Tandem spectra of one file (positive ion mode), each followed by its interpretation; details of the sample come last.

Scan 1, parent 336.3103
81.070 2
83.086 2
85.102 17 C6H13+
89.060 100
90.977 5
97.102 4
107.071 5 C4H11O3+
133.086 28
151.096 68 C6H15O4+
158.964 3
257.247 3
319.284 27 C18H39O4+ loss of NH3
Call: [M+NH4]+ of C18H38O4; a weak lead is Triethylene Glycol Monododecyl Ether, CCCCCCCCCCCCOCCOCCOCCO or something close to it. Likely class: Organooxygen compounds. Elutes at 7.0 min.
Candidates for C18H38O4 [M+NH4]+, with the chance of each: Triethylene Glycol Monododecyl Ether, CCCCCCCCCCCCOCCOCCOCCO, p=0.64; 2-[2-[2-(10-methylundecoxy)ethoxy]ethoxy]ethanol, CC(C)CCCCCCCCCOCCOCCOCCO, p=0.06; 2-[2-[2-(3-methylundecoxy)ethoxy]ethoxy]ethanol, CCCCCCCCC(C)CCOCCOCCOCCO, p=0.05; 2-[2-[2-(9-methylundecoxy)ethoxy]ethoxy]ethanol, CCC(C)CCCCCCCCOCCOCCOCCO, p=0.04; 2-[2-[2-(5-methylundecoxy)ethoxy]ethoxy]ethanol, CCCCCCC(C)CCCCOCCOCCOCCO, p=0.03; something else, p=0.18

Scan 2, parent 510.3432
85.065 27 C5H9O+
85.102 40 C6H13+
89.060 41
109.065 9 C7H9O+
111.081 7 C7H11O+
113.096 13 C7H13O+
127.075 29 C7H11O2+
133.086 39
149.023 100 C8H5O3+
155.107 78 C9H15O2+
177.112 11
181.050 9 C9H9O4+
207.065 57 C11H11O4+
265.179 20 C16H25O3+
283.173 32
333.206 37 C20H29O4+
465.381 27
469.330 16
Call: Ion formula probably C28H48NO7+. Elutes at 7.0 min.

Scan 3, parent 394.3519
85.065 43 C5H9O+
85.102 30 C6H13+
89.060 100
99.117 3
107.071 7 C4H11O3+
113.133 2
127.148 2
133.086 56
149.023 15
151.096 9 C6H15O4+
177.112 13
195.123 90 C8H19O5+
377.326 48 C21H45O5+ loss of NH3
Call: Ion C21H48NO5+, likely [M+NH4]+ of C21H44O5; structure open. Likely class: Organooxygen compounds. This scan alone may not settle the call. Elutes at 7.0 min.
Candidates for C21H44O5 [M+NH4]+, with the chance of each: 2-[2-[2-(2-tridecoxyethoxy)ethoxy]ethoxy]ethanol, CCCCCCCCCCCCCOCCOCCOCCOCCO, p=0.10; 2-[2-[2-(2-tridecan-7-yloxyethoxy)ethoxy]ethoxy]ethanol, CCCCCCC(CCCCCC)OCCOCCOCCOCCO, p=0.05; CCCCCCCCCCCC(C)OCCOCCOCCOCCO (in silico), p=0.04; something else, p=0.81

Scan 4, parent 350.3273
85.102 25 C6H13+
89.060 83
99.117 3
107.071 5 C4H11O3+
113.133 3
133.086 23
151.096 100 C6H15O4+
333.300 21 C19H41O4+ loss of NH3
Call: [M+NH4]+ of C19H40O4; a weak lead is 2-[2-(2-tridecoxyethoxy)ethoxy]ethanol, CCCCCCCCCCCCCOCCOCCOCCO or something close to it. Likely class: Organooxygen compounds. Elutes at 7.0 min.
Candidates for C19H40O4 [M+NH4]+, with the chance of each: 2-[2-(2-tridecoxyethoxy)ethoxy]ethanol, CCCCCCCCCCCCCOCCOCCOCCO, p=0.57; something else, p=0.43

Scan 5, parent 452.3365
85.102 16 C6H13+
89.060 15
105.070 10 C8H9+
111.117 98 C8H15+
123.117 6 C9H15+
133.101 93 C10H13+
147.117 31 C11H15+
149.023 60 C8H5O3+
161.133 8 C12H17+
167.034 9 C8H7O4+
175.148 7 C13H19+
213.091 6 C14H13O2+
215.180 17 C16H23+
239.166 7 C14H23O3+
257.226 100 C19H29+
263.175 9
329.247 55
407.337 9
Call: Ion C26H46NO5+, likely [M+NH4]+ of C26H42O5; structure open. This scan alone may not settle the call. Elutes at 7.1 min.

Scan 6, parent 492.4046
85.102 15 C6H13+
87.044 17 C4H7O2+
131.085 3
141.164 3
149.023 100 C8H5O3+
155.106 7 C9H15O2+
159.117 3
167.034 28 C8H7O4+
173.132 95 C13H17+
185.081 3
185.132 9 C14H17+
211.169 3
219.175 3
225.185 3
237.148 3
255.210 18 C19H27+
327.232 31
447.309 5
Call: Ion formula probably C30H54NO4+. This scan alone may not settle the call. Elutes at 7.1 min.
Candidates for C30H50O4 [M+NH4]+, with the chance of each: Diundecyl phthalate, CCCCCCCCCCCOC(=O)c1ccccc1C(=O)OCCCCCCCCCCC, p=0.12; something else, p=0.88

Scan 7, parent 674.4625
83.050 11 C5H7O+
101.060 5 C5H9O2+
107.049 13 C7H7O+ hydroxybenzyl
149.060 11 C9H9O2+
159.080 3
161.081 6 C7H13O4+
163.112 28 C11H15O+
219.174 14 C15H23O+ (*Cc1cc(C(C)(C)C)c(O)c(C(C)(C)C)c1)
267.122 100 C14H19O5+
323.185 90 C18H27O5+
379.248 4 C22H35O5+
415.175 39
433.185 22 C23H29O8+
471.238 31
489.248 19 C27H37O8+
527.300 37
545.310 7 C31H45O8+
583.363 3
Call: [M+NH4]+ of C39H60O8, probably CC(C)(C)c1cc(CCC(=O)OCC(CO)(CO)COC(=O)CCc2cc(C(C)(C)C)c(O)c(C(C)(C)C)c2)cc(C(C)(C)C)c1O. Likely class: Benzene and substituted derivatives. Elutes at 7.1 min.
Candidates for C39H60O8 [M+NH4]+, with the chance of each: CC(C)(C)c1cc(CCC(=O)OCC(CO)(CO)COC(=O)CCc2cc(C(C)(C)C)c(O)c(C(C)(C)C)c2)cc(C(C)(C)C)c1O, p=0.77; something else, p=0.23

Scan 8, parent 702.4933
83.050 6 C5H7O+
89.060 31
107.049 8 C7H7O+
133.086 18
149.060 7 C9H9O2+
163.112 16 C11H15O+
177.112 6
219.174 9 C15H23O+
267.123 100 C14H19O5+
323.185 97 C18H27O5+
379.247 7 C22H35O5+
415.175 41
433.186 32 C23H29O8+
471.238 38
489.248 35 C27H37O8+
527.300 48
545.311 19 C31H45O8+
702.494 41 C41H68NO8+ precursor
Call: [M+NH4]+ of C41H64O8; a weak lead is COCC(COC)(COC(=O)CCc1cc(C(C)(C)C)c(O)c(C(C)(C)C)c1)COC(=O)CCc1cc(C(C)(C)C)c(O)c(C(C)(C)C)c1 or something close to it. Elutes at 7.1 min.

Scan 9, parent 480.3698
81.071 22 C6H9+
109.102 12 C8H13+
123.117 19 C9H15+
149.023 23 C8H5O3+
175.149 17 C13H19+
223.133 12 C13H19O3+
235.170 16 C15H23O2+
251.164 9 C15H23O3+
257.226 100 C19H29+
277.181 17 C17H25O3+
279.159 20 C16H23O4+
281.175 12 C16H25O4+
295.190 18 C17H27O4+
309.207 15 C18H29O4+
389.306 10 C25H41O3+ loss of C3H9NO2
417.300 13 C26H41O4+ loss of C2H9NO
435.311 47 C26H43O5+ loss of C2H7N
480.367 51 C28H50NO5+ precursor
Call: Ion formula probably C28H50NO5+. Elutes at 7.1 min.

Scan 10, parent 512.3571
99.045 36 C5H7O2+
109.029 18 C6H5O2+
127.039 56 C6H7O3+
144.066 24 C6H10NO3+
145.049 14 C6H9O4+
182.081 25 C9H12NO3+
200.128 95 C10H18NO3+
210.076 18 C10H12NO4+
228.086 18 C10H14NO5+
238.144 100 C13H20NO3+
257.226 17 C19H29+
266.138 48 C14H20NO4+
284.149 30 C14H22NO5+
294.206 21 C17H28NO3+
326.159 19 C16H24NO6+
340.212 30 C18H30NO5+
382.223 60 C20H32NO6+
438.285 61 C24H40NO6+ loss of C4H10O
Call: Ion formula probably C28H50NO7+. Elutes at 7.1 min.

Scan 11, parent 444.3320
81.071 5 C6H9+
104.938 3
114.849 3
125.060 10 C7H9O2+
153.055 100 C8H9O3+
167.034 7 C8H7O4+
171.065 73 C8H11O4+
172.136 3
195.067 5 C10H11O4+
223.096 4 C12H15O4+
227.127 62 C12H19O4+
227.148 5
283.191 8 C16H27O4+
339.253 5 C20H35O4+
Call: Ion C24H46NO6+, likely [M+NH4]+ of C24H42O6; structure open. This scan alone may not settle the call. Elutes at 7.2 min.

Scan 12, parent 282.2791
81.070 23 C6H9+
83.086 45 C6H11+
93.070 12 C7H9+
95.086 28 C7H11+
97.065 16 C6H9O+
97.102 47 C7H13+
100.076 20 C5H10NO+
107.086 13 C8H11+
109.101 21 C8H13+
111.081 18 C7H11O+
111.117 24 C8H15+
114.092 18 C6H12NO+
121.102 20 C9H13+
135.117 33 C10H15+
149.132 24 C11H17+
247.242 37 C18H31+ loss of H2O + NH3
265.252 30 C18H33O+ loss of NH3
282.279 100 C18H36NO+ precursor
Call: A weak lead: FA 18:1 amide, C18H35NO, [M+H]+. Elutes at 7.2 min.

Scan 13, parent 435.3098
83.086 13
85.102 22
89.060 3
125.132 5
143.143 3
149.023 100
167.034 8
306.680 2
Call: Ranked ion formulas (unconfirmed): C26H43O5+, score 0.81. If right, neutral C26H42O5, [M+H]+. If C26H43O5+: fragments: 167.034 C8H7O4+, 149.023 C8H5O3+, 125.132 C9H17+, 85.102 C6H13+, 83.086 C6H11+. Elutes at 7.2 min.

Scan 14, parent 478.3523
81.070 6 C6H9+
83.086 2
85.065 2
85.102 22 C6H13+
123.117 25 C9H15+
127.148 4 C9H19+
141.127 100 C9H17O+
149.023 30 C8H5O3+
Call: Ion formula probably C28H48NO5+. Elutes at 7.3 min.

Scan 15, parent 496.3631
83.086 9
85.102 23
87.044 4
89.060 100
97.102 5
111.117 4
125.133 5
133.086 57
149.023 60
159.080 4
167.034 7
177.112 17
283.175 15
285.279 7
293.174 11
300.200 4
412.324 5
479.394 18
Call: Low-mass fragments fit 89.060 C4H9O2+, 85.102 C6H13+, 83.086 C6H11+. Elutes at 7.3 min.

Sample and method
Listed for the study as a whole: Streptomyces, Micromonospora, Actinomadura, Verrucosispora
Instrument: Q Exactive
Preparation in this study: Strains grown 7 days in medium A1 at 30 C, broth extracted with EtOAc, dissolved in MeOH at 2 mg/mL; Vanquish UHPLC, Kinetex C18 column, Q Exactive positive mode DDA.
Study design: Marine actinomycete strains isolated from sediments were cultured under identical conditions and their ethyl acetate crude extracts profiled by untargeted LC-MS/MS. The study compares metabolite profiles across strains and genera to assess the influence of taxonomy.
Sample metadata: strain: PTE-085; material: bacterial culture crude extract; medium: medium A1; extract: ethyl acetate; time: 7 days; method: Q Exactive, C18, positive mode
Title: Bacterial extracts from Spur Estremadura
